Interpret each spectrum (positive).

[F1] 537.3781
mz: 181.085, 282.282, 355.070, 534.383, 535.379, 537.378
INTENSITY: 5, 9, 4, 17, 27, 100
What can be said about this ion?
Tentative composition C29H54NaO7+. A better scan would help confirm this. Elutes at 9.4 min.

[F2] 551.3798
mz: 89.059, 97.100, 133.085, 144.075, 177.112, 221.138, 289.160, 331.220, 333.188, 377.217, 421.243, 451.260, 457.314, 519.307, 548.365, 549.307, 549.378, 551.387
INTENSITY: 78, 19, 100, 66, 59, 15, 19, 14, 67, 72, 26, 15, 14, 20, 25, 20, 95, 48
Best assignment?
By mass alone: 97.100 C7H13+, 89.059 C4H9O2+. Often a marker: 89.059 (polyethylene glycol unit); isomers are possible. No formula scored well. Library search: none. Elutes at 9.0 min.

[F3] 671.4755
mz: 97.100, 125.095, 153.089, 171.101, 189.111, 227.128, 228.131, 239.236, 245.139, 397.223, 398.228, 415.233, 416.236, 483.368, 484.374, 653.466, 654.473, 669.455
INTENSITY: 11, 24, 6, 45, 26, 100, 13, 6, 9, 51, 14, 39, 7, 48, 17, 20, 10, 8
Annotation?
Tentative composition C37H67O10+. Elutes at 9.6 min.
Peak formulas, by exact mass: 97.100: C7H13+; 125.095: C8H13O+; 153.089: C9H13O2+; 171.101: C9H15O3+; 189.111: C9H17O4+; 227.128: C12H19O4+; 239.236: C16H31O+; 245.139: C12H21O5+; 397.223: C21H33O7+; 415.233: C21H35O8+; 483.368: C28H51O6+

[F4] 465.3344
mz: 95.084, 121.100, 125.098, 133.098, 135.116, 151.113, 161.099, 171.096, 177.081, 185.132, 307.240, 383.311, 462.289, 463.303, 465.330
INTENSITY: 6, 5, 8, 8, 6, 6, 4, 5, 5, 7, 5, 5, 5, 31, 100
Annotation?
The ion is C29H46NaO3+. Another ion of the same compound would help confirm this. Elutes at 8.5 min.

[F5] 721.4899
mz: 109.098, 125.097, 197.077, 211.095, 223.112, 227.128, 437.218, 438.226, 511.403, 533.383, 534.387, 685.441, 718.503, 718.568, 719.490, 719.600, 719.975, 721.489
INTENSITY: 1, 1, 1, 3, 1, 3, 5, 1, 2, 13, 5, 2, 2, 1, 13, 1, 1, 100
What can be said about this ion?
Tentative composition C39H70NaO10+. A better scan would help confirm this. Elutes at 10.0 min.

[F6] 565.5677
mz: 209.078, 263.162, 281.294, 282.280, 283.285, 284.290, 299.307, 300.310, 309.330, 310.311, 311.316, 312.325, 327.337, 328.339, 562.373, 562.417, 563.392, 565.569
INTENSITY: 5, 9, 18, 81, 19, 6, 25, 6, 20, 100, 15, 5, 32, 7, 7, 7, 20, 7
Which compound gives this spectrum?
Likely N-[2-(hexadecanoylamino)ethyl]octadecanamide, CCCCCCCCCCCCCCCCCC(=O)NCCNC(=O)CCCCCCCCCCCCCCC or a close isomer (C36H72N2O2, [M+H]+). Elutes at 9.3 min.

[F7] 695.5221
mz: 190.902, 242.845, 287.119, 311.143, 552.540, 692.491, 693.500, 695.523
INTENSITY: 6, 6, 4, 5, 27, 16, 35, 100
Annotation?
Tentative composition C42H72NaO6+. Another ion of the same compound would help confirm this. Elutes at 10.2 min.

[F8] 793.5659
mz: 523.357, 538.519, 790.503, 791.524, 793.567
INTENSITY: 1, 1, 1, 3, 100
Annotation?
The ion is C44H83NaO8P+. Another ion of the same compound would help confirm this. Elutes at 9.1 min.

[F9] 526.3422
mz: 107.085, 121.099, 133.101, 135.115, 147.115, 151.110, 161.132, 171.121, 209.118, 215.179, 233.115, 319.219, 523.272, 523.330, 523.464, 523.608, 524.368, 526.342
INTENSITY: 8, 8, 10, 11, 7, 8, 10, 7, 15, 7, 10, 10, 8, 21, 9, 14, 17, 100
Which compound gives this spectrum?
By mass alone: 133.101 C10H13+, 107.085 C8H11+. No formula scored well. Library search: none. Elutes at 8.4 min.

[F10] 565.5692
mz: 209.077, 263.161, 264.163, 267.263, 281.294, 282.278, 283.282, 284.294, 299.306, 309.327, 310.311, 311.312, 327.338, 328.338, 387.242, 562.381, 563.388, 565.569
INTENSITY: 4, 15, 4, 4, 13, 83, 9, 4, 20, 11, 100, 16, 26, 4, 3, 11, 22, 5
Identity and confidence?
The ion is C36H73N2O2+. A better scan would help confirm this. Elutes at 9.5 min.

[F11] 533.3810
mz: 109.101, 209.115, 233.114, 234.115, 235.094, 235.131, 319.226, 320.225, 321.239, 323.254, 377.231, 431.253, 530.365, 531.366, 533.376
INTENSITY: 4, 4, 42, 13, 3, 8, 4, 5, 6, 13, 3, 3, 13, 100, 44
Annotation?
Tentative composition C30H54NaO6+. Elutes at 8.7 min.

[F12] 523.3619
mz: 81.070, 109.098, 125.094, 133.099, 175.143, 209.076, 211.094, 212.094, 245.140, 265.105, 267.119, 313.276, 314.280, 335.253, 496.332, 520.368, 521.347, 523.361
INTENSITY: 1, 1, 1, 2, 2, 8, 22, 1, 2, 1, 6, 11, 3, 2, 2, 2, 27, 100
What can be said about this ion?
The ion is C28H52NaO7+. Elutes at 9.1 min.

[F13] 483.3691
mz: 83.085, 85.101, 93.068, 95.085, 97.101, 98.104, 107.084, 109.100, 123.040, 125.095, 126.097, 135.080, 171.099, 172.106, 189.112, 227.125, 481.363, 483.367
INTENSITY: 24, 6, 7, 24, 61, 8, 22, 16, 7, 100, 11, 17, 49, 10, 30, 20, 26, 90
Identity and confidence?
Tentative composition C28H51O6+. Another ion of the same compound would help confirm this. (p = 0.87). Elutes at 9.2 min.
Peak formulas, by exact mass: 83.085: C6H11+; 85.101: C6H13+; 93.068: C7H9+; 95.085: C7H11+; 97.101: C7H13+; 107.084: C8H11+; 109.100: C8H13+; 125.095: C8H13O+; 135.080: C9H11O+; 171.099: C9H15O3+; 189.112: C9H17O4+; 227.125: C12H19O4+

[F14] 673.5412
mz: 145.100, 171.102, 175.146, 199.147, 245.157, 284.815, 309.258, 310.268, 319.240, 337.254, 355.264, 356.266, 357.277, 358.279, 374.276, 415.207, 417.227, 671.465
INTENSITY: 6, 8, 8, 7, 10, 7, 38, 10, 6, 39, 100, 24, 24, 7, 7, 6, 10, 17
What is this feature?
Likely CCCCCCCCC=CCCCCCCCC(=O)OC1CCC2(C)C(C1)CC(O)C1C2CC(O)C2(C)C(C(C)CCC(=O)O)CCC12 or a close isomer (C42H72O6, [M+H]+). Likely class: Steroids and steroid derivatives. (p = 0.76). Elutes at 10.2 min.
Peak formulas, by exact mass: 145.100: C11H13+; 171.102: C9H15O3+; 175.146: C13H19+; 199.147: C15H19+; 309.258: C23H33+; 319.240: C24H31+; 337.254: C17H37O6+; 355.264: C24H35O2+; 357.277: C24H37O2+
Candidates for C42H72O6 [M+H]+, with the chance of each: 21% CCCCCCCCC=CCCCCCCCC(=O)OC1CCC2(C)C(C1)CC(O)C1C2CC(O)C2(C)C(C(C)CCC(=O)O)CCC12; 79% something else

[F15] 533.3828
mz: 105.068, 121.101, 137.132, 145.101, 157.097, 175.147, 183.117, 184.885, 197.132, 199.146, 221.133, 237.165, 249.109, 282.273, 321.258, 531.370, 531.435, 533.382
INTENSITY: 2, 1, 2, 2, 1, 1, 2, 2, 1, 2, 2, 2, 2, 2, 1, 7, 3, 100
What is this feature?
By mass alone: 145.101 C11H13+, 137.132 C10H17+, 121.101 C9H13+. No formula scored well. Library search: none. Elutes at 9.9 min.

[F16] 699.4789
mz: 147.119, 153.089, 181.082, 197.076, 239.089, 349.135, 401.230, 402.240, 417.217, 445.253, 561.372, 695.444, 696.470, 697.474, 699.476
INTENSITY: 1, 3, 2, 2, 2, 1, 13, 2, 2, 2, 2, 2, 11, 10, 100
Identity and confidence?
Tentative composition C40H68NaO8+. A better scan would help confirm this. (p = 0.70). Elutes at 9.6 min.
Peak formulas, by exact mass: 153.089: C9H13O2+; 181.082: C8H14NaO3+; 197.076: C8H14NaO4+; 417.217: C22H34NaO6+; 699.476: C40H68NaO8+ precursor

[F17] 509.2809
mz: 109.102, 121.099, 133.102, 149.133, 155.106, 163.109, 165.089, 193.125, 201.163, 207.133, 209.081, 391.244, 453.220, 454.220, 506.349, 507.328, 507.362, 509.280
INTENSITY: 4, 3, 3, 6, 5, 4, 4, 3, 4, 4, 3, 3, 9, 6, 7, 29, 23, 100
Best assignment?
Tentative composition C29H43NaO4P+. Another ion of the same compound would help confirm this. Elutes at 8.3 min.

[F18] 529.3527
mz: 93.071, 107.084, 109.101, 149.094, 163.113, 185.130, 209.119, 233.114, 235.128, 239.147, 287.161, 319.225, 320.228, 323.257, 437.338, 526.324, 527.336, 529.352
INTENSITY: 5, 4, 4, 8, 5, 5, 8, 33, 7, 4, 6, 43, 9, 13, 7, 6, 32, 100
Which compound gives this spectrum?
By mass alone: 109.101 C8H13+, 93.071 C7H9+. No formula scored well. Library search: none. Elutes at 8.6 min.

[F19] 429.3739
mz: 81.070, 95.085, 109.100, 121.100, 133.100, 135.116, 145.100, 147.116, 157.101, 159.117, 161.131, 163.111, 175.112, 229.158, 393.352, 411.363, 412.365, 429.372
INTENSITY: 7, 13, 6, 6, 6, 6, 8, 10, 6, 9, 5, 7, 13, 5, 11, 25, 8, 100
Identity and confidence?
Tentatively CCC(CCC(C)C1CCC2C3C(=O)C=C4CC(O)CCC4(C)C3CCC12C)C(C)C or a related isomer (C29H48O2, [M+H]+). Likely class: Steroids and steroid derivatives. (p = 0.51). Elutes at 10.0 min.
Peak formulas, by exact mass: 81.070: C6H9+; 95.085: C7H11+; 109.100: C8H13+; 121.100: C9H13+; 133.100: C10H13+; 135.116: C10H15+; 145.100: C11H13+; 147.116: C11H15+; 157.101: C12H13+; 161.131: C12H17+; 163.111: C11H15O+; 175.112: C12H15O+; 229.158: C16H21O+; 393.352: C29H45+; 411.363: C29H47O+; 429.372: C29H49O2+ precursor
Candidates for C29H48O2 [M+H]+, with the chance of each: 24% CCC(CCC(C)C1CCC2C3C(=O)C=C4CC(O)CCC4(C)C3CCC12C)C(C)C; 10% 6alpha-hydroxystigmast-4-en-3-one, CCC(CCC(C)C1CCC2C3CC(O)C4=CC(=O)CCC4(C)C3CCC12C)C(C)C; 5% CCC(CCC(C)C1CCC2C3C(C=O)=C4CC(O)CCC4(C)C3CCC12C)C(C)C; 61% something else

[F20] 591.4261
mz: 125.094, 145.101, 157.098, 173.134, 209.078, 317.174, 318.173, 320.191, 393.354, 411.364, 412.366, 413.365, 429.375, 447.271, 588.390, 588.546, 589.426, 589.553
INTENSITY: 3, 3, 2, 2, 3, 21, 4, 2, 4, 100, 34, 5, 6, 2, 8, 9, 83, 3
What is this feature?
C35H59O7+; most likely C35H58O7 as [M+H]+. No structure assigned. Elutes at 8.5 min.

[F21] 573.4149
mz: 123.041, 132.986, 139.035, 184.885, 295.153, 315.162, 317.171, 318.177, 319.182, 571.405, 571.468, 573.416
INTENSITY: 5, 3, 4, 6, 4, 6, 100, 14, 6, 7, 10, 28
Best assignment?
C33H58NaO6+; most likely C33H58O6 as [M+Na]+. No structure assigned. (p = 0.88). Elutes at 10.2 min.
Peak formulas, by exact mass: 123.041: C5H8NaO2+; 295.153: C16H23O5+; 317.171: C17H26NaO4+

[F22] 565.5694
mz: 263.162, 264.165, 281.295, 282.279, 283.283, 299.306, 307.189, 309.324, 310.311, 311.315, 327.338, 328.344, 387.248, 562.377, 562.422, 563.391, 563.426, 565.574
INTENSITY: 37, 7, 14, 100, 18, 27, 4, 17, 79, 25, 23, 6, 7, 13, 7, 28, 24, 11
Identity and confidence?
Tentatively N-[2-(hexadecanoylamino)ethyl]octadecanamide, CCCCCCCCCCCCCCCCCC(=O)NCCNC(=O)CCCCCCCCCCCCCCC or a related isomer (C36H72N2O2, [M+H]+). A better scan would help confirm this. (p = 0.68). Elutes at 9.5 min.
Peak formulas, by exact mass: 281.295: C18H37N2+; 282.279: C18H36NO+; 299.306: C18H39N2O+; 309.324: C20H41N2+; 310.311: C20H40NO+
Candidates for C36H72N2O2 [M+H]+, with the chance of each: 68% N-[2-(hexadecanoylamino)ethyl]octadecanamide, CCCCCCCCCCCCCCCCCC(=O)NCCNC(=O)CCCCCCCCCCCCCCC; 32% something else

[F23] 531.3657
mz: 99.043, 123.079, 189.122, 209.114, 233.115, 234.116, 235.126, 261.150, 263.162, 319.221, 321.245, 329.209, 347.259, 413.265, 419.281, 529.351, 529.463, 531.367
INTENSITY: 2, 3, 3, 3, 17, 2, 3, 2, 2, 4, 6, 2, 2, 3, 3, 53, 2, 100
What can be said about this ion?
Tentative composition C30H52NaO6+. A better scan would help confirm this. Elutes at 8.4 min.

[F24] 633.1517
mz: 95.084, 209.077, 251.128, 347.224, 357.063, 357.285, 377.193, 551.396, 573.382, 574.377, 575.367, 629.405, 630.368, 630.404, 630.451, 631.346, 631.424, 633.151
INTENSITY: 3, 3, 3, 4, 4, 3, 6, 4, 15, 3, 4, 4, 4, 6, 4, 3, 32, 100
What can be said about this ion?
Likely siloxane background ion. A better scan would help confirm this. (p = 0.93). Elutes at 9.6 min.

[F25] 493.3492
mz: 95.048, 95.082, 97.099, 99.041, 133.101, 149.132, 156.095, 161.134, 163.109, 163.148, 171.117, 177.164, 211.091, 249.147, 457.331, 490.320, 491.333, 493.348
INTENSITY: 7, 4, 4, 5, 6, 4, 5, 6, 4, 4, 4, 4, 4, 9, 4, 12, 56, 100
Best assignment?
By mass alone: 163.148 C12H19+, 149.132 C11H17+, 133.101 C10H13+, 97.099 C7H13+. No formula scored well. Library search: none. Elutes at 8.4 min.

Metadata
Organism or sample type: Homo sapiens
MS platform: maXis
Study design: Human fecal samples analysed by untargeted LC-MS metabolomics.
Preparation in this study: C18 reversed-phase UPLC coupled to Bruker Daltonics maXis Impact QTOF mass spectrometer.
This injection: method: C18 reversed-phase UPLC, Bruker maXis Impact QTOF; material: feces
Project: ONR - Human- QTOF
Keywords: human, fecal
Accession: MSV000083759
